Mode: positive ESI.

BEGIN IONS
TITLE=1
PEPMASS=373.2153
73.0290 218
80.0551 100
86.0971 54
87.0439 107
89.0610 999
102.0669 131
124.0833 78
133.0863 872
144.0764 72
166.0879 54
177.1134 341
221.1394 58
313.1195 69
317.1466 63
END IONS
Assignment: Fragments with one fitting formula: 144.0764 C5H10N3O2+, 89.0610 C4H9O2+, 87.0439 C4H7O2+, 86.0971 C5H12N+, 73.0290 C3H5O2+. Commonly read as 89.0610 (polyethylene glycol unit), though other structures fit. No confident formula. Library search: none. tR 3.6 min.

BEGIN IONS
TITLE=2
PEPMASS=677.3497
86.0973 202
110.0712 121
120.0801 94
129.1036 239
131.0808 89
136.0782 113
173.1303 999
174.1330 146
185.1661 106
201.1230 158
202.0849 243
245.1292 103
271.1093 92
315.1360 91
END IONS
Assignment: Ion formula probably C27H49N8O12+. tR 3.6 min.
Peak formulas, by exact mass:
  86.0973 C5H12N+
  110.0712 C5H8N3+
  120.0801 C8H10N+
  129.1036 C6H13N2O+
  173.1303 C8H17N2O2+
  185.1661 C10H21N2O+
  202.0849 C8H8N7+
  245.1292 C14H17N2O2+
  271.1093 C15H15N2O3+

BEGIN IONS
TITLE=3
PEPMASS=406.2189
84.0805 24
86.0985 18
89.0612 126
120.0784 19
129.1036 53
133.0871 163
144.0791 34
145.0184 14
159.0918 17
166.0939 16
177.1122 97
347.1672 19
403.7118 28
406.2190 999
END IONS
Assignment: Fragments with one fitting formula: 133.0871 C6H13O3+, 129.1036 C6H13N2O+, 89.0612 C4H9O2+, 84.0805 C5H10N+. Commonly read as 133.0871 (polyethylene glycol unit), 89.0612 (polyethylene glycol unit), though other structures fit. No confident formula. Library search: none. tR 3.6 min.

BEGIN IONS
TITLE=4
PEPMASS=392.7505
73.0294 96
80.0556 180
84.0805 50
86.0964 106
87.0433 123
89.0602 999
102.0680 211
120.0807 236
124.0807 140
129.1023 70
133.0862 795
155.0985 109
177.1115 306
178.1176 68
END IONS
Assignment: Fragments with one fitting formula: 89.0602 C4H9O2+, 87.0433 C4H7O2+, 86.0964 C5H12N+, 84.0805 C5H10N+, 73.0294 C3H5O2+. Commonly read as 89.0602 (polyethylene glycol unit), though other structures fit. No confident formula. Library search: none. tR 3.7 min.

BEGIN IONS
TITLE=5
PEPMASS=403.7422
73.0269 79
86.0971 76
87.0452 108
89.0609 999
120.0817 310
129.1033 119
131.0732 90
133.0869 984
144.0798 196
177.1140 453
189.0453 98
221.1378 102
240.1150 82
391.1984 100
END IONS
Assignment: Fragments with one fitting formula: 129.1033 C6H13N2O+, 120.0817 C8H10N+, 89.0609 C4H9O2+, 87.0452 C4H7O2+, 86.0971 C5H12N+. Commonly read as 120.0817 (phenylalanine immonium), 89.0609 (polyethylene glycol unit), though other structures fit. No confident formula. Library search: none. tR 3.7 min.

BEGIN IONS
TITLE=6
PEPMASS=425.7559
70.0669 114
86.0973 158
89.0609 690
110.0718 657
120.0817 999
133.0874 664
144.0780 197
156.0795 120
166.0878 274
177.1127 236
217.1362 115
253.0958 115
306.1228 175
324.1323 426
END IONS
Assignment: Fragments with one fitting formula: 120.0817 C8H10N+, 89.0609 C4H9O2+, 86.0973 C5H12N+. Commonly read as 120.0817 (phenylalanine immonium), 89.0609 (polyethylene glycol unit), 86.0973 (leucine or isoleucine immonium), though other structures fit. No confident formula. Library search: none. tR 3.7 min.

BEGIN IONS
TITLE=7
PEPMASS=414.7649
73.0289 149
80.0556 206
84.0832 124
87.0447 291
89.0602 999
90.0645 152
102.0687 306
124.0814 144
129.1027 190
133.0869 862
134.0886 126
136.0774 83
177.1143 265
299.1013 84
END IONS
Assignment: Fragments with one fitting formula: 136.0774 C8H10NO+, 89.0602 C4H9O2+, 87.0447 C4H7O2+, 73.0289 C3H5O2+. Commonly read as 89.0602 (polyethylene glycol unit), though other structures fit. No confident formula. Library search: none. tR 3.7 min.

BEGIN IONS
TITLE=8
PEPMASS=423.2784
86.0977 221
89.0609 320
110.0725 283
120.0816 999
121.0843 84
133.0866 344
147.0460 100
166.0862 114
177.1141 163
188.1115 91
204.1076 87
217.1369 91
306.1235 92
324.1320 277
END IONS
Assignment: Fragments with one fitting formula: 120.0816 C8H10N+, 89.0609 C4H9O2+, 86.0977 C5H12N+. Commonly read as 120.0816 (phenylalanine immonium), 89.0609 (polyethylene glycol unit), 86.0977 (leucine or isoleucine immonium), though other structures fit. No confident formula. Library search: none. tR 3.7 min.

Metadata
Organism or sample type: Homo sapiens
Mass spectrometer: maXis
Preparation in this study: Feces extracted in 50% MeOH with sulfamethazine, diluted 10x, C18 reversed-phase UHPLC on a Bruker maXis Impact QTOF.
Run details: treatment: with buffer; method: C18 RP-UHPLC, Bruker maXis Impact; clinical group: HIV infection with opioid and methamphetamine addiction; material: feces; extract: 50% methanol
Study: SEED - HNRC MIBI HIV fecal samples 04042019
Tags: CMI, SEED, HIV, fecal, Human
